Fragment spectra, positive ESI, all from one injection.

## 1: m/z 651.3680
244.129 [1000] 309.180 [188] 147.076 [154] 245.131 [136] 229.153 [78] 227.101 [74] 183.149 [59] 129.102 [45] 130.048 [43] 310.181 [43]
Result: Likely formula C31H50N6O9 ([M+H]+, ion C31H51N6O9+). Confidence 0.90. RT 270 s.
Assigned peaks: m/z 310.181 C20H24NO2+; m/z 244.129 C10H18N3O4+; m/z 229.153 C11H21N2O3+; m/z 183.149 C10H19N2O+; m/z 147.076 C5H11N2O3+; m/z 129.102 C6H13N2O+

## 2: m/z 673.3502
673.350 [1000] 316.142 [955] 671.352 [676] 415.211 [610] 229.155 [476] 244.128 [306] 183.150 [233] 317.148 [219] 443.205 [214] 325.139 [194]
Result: Likely formula C31H50N6O9 ([M+Na]+, ion C31H50N6NaO9+). Another ion of the same compound would help confirm this. Confidence 0.87. RT 270 s.
Assigned peaks: m/z 673.350 precursor; m/z 183.150 C10H19N2O+

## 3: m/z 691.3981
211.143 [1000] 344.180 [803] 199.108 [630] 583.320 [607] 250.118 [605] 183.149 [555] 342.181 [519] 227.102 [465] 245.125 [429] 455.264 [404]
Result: No confident match or formula. RT 276 s.

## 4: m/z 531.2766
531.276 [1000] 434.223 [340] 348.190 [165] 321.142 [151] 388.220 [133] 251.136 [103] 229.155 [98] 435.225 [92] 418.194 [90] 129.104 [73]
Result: Likely formula C25H40N4O7 ([M+Na]+, ion C25H40N4NaO7+). A better scan would help confirm this. Confidence 0.89. RT 277 s.
Assigned peaks: m/z 531.276 precursor; m/z 434.223 C20H33N3NaO6+

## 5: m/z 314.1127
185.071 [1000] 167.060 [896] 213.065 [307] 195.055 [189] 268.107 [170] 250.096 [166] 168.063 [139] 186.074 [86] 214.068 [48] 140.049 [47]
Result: [M+H]+ of C16H15N3O4; best candidate, uncertain: CC(O)C(NC(=O)c1cc2c(cn1)[nH]c1ccccc12)C(=O)O. Confidence 0.61. RT 277 s.
Chance of each structure for C16H15N3O4 [M+H]+: CC(O)C(NC(=O)c1cc2c(cn1)[nH]c1ccccc12)C(=O)O 0.61; CC(O)C(NC(=O)c1nccc2c1[nH]c1ccccc12)C(=O)O (in silico) 0.04; not listed 0.35
Assigned peaks: m/z 268.107 C15H14N3O2+; m/z 250.096 C15H12N3O+; m/z 213.065 C12H9N2O2+; m/z 195.055 C12H7N2O+; m/z 185.071 C11H9N2O+; m/z 167.060 C11H7N2+; m/z 140.049 C10H6N+

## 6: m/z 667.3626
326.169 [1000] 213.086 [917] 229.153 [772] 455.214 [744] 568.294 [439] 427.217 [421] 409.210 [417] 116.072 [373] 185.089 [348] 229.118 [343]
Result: Tentative composition C34H48N7O7+. The selected precursor is its M+1 isotope peak. Confidence 0.58. RT 278 s.

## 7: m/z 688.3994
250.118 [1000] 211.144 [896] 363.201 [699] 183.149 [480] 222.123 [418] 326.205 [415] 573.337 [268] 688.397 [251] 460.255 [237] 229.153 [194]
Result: Tentative composition C34H54N7O8+. Confidence 0.54. RT 278 s.
Assigned peaks: m/z 688.397 precursor; m/z 229.153 C11H21N2O3+; m/z 222.123 C11H16N3O2+; m/z 211.144 C11H19N2O2+; m/z 183.149 C10H19N2O+

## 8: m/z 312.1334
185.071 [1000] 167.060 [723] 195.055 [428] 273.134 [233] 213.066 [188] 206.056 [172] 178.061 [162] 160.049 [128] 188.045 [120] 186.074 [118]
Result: [M+H]+ of C17H17N3O3; best candidate, uncertain: CC(C)C(NC(=O)c1cc2c(cn1)[nH]c1ccccc12)C(=O)O. Confidence 0.70. RT 279 s.
Chance of each structure for C17H17N3O3 [M+H]+: CC(C)C(NC(=O)c1cc2c(cn1)[nH]c1ccccc12)C(=O)O 0.70; not listed 0.30
Assigned peaks: m/z 213.066 C12H9N2O2+; m/z 206.056 C9H8N3O3+; m/z 195.055 C12H7N2O+; m/z 188.045 C9H6N3O2+; m/z 185.071 C11H9N2O+; m/z 178.061 C8H8N3O2+; m/z 167.060 C11H7N2+; m/z 160.049 C8H6N3O+

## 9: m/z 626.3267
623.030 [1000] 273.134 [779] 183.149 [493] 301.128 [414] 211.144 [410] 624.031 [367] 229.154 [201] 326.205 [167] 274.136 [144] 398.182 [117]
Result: Likely formula C31H43N7O7 ([M+H]+, ion C31H44N7O7+). Confidence 0.94. RT 280 s.
Assigned peaks: m/z 229.154 C11H21N2O3+; m/z 211.144 C11H19N2O2+; m/z 183.149 C10H19N2O+

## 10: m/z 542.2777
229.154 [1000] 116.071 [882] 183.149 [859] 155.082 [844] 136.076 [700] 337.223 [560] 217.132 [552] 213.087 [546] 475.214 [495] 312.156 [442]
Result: By mass alone: 116.071 C5H10NO2+. RT 280 s.

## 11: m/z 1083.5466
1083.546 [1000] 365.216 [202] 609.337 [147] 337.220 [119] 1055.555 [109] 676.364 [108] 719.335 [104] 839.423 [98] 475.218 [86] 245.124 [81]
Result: Tentative composition C55H75N10O13+. Confidence 0.51. RT 282 s.
Assigned peaks: m/z 1083.546 precursor; m/z 1055.555 C54H75N10O12+

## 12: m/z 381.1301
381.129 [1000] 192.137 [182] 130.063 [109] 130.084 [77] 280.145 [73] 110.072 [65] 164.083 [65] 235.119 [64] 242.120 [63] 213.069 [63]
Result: Tentative composition C20H22NaO6+. Another ion of the same compound would help confirm this. RT 286 s.

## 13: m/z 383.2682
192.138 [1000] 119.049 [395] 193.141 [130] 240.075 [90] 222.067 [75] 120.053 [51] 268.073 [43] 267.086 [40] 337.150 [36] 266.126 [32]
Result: [2M+H]+ of C12H17NO; best candidate, uncertain: DEET, CCN(CC)C(=O)c1cccc(C)c1. Another ion of the same compound would help confirm this. Confidence 0.67. RT 289 s.
Assigned peaks: m/z 192.138 C12H18NO+; m/z 119.049 C8H7O+

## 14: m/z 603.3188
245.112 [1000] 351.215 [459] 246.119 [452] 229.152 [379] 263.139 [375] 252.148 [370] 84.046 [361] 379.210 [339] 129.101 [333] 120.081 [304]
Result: By mass alone: 84.046 C4H6NO+. Often a marker: 84.046 (glutamate or glutamine fragment); isomers are possible. RT 291 s.

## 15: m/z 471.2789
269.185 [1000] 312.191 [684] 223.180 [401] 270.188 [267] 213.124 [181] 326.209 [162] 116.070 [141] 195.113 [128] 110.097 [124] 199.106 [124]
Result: By mass alone: 116.070 C5H10NO2+, 110.097 C7H12N+. RT 293 s.

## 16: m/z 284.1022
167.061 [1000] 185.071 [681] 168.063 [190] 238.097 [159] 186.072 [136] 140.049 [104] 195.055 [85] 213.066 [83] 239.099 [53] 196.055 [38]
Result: [M+H]+ of C15H13N3O3; best candidate, uncertain: 2-(9H-pyrido[3,4-b]indole-3-carbonylamino)propanoic acid, CC(NC(=O)c1cc2c(cn1)[nH]c1ccccc12)C(=O)O. Likely class: Indoles and derivatives. Confidence 0.50. RT 297 s.
Chance of each structure for C15H13N3O3 [M+H]+: 2-(9H-pyrido[3,4-b]indole-3-carbonylamino)propanoic acid, CC(NC(=O)c1cc2c(cn1)[nH]c1ccccc12)C(=O)O 0.50; CC(NC(=O)c1nccc2c1[nH]c1ccccc12)C(=O)O (in silico) 0.08; not listed 0.42
Assigned peaks: m/z 238.097 C14H12N3O+; m/z 213.066 C12H9N2O2+; m/z 195.055 C12H7N2O+; m/z 185.071 C11H9N2O+; m/z 167.061 C11H7N2+; m/z 140.049 C10H6N+

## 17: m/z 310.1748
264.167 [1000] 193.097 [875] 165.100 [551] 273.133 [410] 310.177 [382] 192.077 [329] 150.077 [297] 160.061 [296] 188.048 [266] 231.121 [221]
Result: Mass differences fit CH2O2 to 264.167. RT 297 s.

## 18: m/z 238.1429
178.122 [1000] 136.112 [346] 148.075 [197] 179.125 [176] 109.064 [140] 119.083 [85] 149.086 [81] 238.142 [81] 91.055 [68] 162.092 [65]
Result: Likely formula C13H19NO3 ([M+H]+, ion C13H20NO3+). Confidence 0.81. RT 298 s.
Assigned peaks: m/z 238.142 precursor; m/z 178.122 C11H16NO+; m/z 162.092 C10H12NO+; m/z 148.075 C9H10NO+; m/z 136.112 C9H14N+; m/z 109.064 C7H9O+; m/z 91.055 C7H7+

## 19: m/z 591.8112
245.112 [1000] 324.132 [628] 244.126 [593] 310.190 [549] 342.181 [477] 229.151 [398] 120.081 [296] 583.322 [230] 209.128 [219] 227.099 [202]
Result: No confident match or formula. RT 299 s.

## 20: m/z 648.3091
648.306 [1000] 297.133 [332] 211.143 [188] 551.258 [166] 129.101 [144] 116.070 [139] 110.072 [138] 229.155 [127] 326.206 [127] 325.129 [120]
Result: Tentative composition C31H43N7NaO7+. Another ion of the same compound would help confirm this. Confidence 0.73. RT 299 s.
Assigned peaks: m/z 648.306 precursor; m/z 129.101 C6H13N2O+; m/z 110.072 C5H8N3+

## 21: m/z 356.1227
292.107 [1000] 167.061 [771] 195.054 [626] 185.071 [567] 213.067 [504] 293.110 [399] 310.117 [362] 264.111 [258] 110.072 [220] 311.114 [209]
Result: Likely formula C18H17N3O5 ([M+H]+, ion C18H18N3O5+). A better scan would help confirm this. Confidence 0.86. RT 302 s.
Chance of each structure for C18H17N3O5 [M+H]+: CC(C)C(NC(=O)c1nc(C(=O)O)cc2c1[nH]c1ccccc12)C(=O)O (in silico) 0.17; not listed 0.83
Assigned peaks: m/z 310.117 C17H16N3O3+; m/z 292.107 C17H14N3O2+; m/z 213.067 C12H9N2O2+; m/z 195.054 C12H7N2O+; m/z 185.071 C11H9N2O+; m/z 167.061 C11H7N2+; m/z 110.072 C5H8N3+

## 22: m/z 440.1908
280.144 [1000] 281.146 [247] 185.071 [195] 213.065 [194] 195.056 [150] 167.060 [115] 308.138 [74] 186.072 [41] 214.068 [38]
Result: Likely formula C22H25N5O5 ([M+H]+, ion C22H26N5O5+). Confidence 0.79. RT 304 s.
Chance of each structure for C22H25N5O5 [M+H]+: CC(C)CC(NC(=O)c1cc2c(cn1)[nH]c1ccccc12)C(=O)NC(CC(N)=O)C(=O)O (in silico) 0.18; not listed 0.82
Assigned peaks: m/z 195.056 C12H7N2O+; m/z 185.071 C11H9N2O+; m/z 167.060 C11H7N2+

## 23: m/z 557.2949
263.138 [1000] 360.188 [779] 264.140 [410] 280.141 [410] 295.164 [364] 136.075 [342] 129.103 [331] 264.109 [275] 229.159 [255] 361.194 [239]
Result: Unknown. RT 305 s.

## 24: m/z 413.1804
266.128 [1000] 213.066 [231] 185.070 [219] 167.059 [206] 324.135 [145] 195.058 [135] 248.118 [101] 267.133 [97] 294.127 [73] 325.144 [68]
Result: Tentatively CC(C)C(NC(=O)c1cc2c(cn1)[nH]c1ccccc12)C(=O)NC(C(=O)O)C(C)O or a related isomer (C21H24N4O5, [M+H]+). Confidence 0.69. RT 305 s.
Chance of each structure for C21H24N4O5 [M+H]+: CC(C)C(NC(=O)c1cc2c(cn1)[nH]c1ccccc12)C(=O)NC(C(=O)O)C(C)O 0.69; not listed 0.31
Assigned peaks: m/z 324.135 C18H18N3O3+; m/z 294.127 C17H16N3O2+; m/z 266.128 C16H16N3O+; m/z 248.118 C16H14N3+; m/z 213.066 C12H9N2O2+; m/z 185.070 C11H9N2O+

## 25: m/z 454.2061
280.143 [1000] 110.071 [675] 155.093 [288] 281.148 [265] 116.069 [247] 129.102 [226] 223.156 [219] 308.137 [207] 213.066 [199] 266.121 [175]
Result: Tentative composition C23H28N5O5+. Another ion of the same compound would help confirm this. Confidence 0.61. RT 305 s.
Assigned peaks: m/z 266.121 C17H16NO2+; m/z 213.066 C12H9N2O2+; m/z 155.093 C6H11N4O+; m/z 129.102 C6H13N2O+; m/z 110.071 C5H8N3+

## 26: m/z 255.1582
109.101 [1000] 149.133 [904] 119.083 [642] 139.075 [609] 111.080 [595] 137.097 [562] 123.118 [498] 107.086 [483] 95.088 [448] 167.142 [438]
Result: Tentative composition C14H23O4+. A better scan would help confirm this. Confidence 0.81. RT 308 s.
Assigned peaks: m/z 167.142 C11H19O+; m/z 149.133 C11H17+; m/z 139.075 C8H11O2+; m/z 137.097 C9H13O+; m/z 123.118 C9H15+; m/z 111.080 C7H11O+; m/z 109.101 C8H13+; m/z 107.086 C8H11+

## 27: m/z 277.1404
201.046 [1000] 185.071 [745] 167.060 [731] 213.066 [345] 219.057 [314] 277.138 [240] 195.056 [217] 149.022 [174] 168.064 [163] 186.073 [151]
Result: Tentative composition C14H22NaO4+. Another ion of the same compound would help confirm this. Much of the strong signal is not assigned to this ion. RT 308 s.

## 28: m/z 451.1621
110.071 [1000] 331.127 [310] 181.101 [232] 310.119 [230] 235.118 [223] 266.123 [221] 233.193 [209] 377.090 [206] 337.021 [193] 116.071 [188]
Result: By mass alone: 116.071 C5H10NO2+. RT 312 s.

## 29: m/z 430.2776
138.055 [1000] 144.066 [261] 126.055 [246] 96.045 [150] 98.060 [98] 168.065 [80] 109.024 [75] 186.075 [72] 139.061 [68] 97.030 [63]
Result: The ion is C22H40NO7+. Likely class: Organooxygen compounds. A better scan would help confirm this. Confidence 0.97. RT 317 s.
Assigned peaks: m/z 186.075 C8H12NO4+; m/z 168.065 C8H10NO3+; m/z 144.066 C6H10NO3+; m/z 138.055 C7H8NO2+; m/z 126.055 C6H8NO2+; m/z 98.060 C5H8NO+; m/z 97.030 C5H5O2+; m/z 96.045 C5H6NO+

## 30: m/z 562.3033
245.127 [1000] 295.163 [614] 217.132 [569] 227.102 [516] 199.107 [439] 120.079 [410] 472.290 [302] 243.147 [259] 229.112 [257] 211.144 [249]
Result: No annotation. RT 318 s.

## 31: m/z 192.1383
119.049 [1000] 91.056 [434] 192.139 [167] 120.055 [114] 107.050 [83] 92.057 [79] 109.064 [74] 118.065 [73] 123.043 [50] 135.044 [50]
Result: The ion is C12H18NO+. A better scan would help confirm this. Confidence 0.98. RT 319 s.
Assigned peaks: m/z 192.139 precursor; m/z 119.049 C8H7O+; m/z 118.065 C8H8N+; m/z 109.064 C7H9O+; m/z 107.050 C7H7O+; m/z 91.056 C7H7+

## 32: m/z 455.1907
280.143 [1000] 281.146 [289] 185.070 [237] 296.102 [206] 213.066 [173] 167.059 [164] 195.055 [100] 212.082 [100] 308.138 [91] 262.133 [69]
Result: Tentative composition C23H27N4O6+. Confidence 0.53. RT 320 s.
Assigned peaks: m/z 308.138 C18H18N3O2+; m/z 296.102 C16H14N3O3+; m/z 280.143 C17H18N3O+; m/z 262.133 C17H16N3+; m/z 213.066 C12H9N2O2+; m/z 212.082 C12H10N3O+; m/z 195.055 C12H7N2O+; m/z 185.070 C11H9N2O+; m/z 167.059 C11H7N2+

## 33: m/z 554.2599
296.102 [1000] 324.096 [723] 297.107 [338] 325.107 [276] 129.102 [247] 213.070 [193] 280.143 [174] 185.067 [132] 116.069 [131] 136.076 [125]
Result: By mass alone: 116.069 C5H10NO2+. RT 321 s.

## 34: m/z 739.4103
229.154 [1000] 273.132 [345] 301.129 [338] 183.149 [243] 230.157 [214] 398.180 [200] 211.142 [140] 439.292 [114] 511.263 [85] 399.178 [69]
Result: Tentative composition C37H55N8O8+. Confidence 0.66. RT 323 s.
Assigned peaks: m/z 183.149 C10H19N2O+

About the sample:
Source given for the study: environmental samples
MS platform: maXis
Study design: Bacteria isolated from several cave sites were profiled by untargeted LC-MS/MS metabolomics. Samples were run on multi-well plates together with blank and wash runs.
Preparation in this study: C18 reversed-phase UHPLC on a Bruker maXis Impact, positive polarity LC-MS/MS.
Setting: cave
Material: bacterial isolate
Study: Cave Bacteria Metabolic Profiling
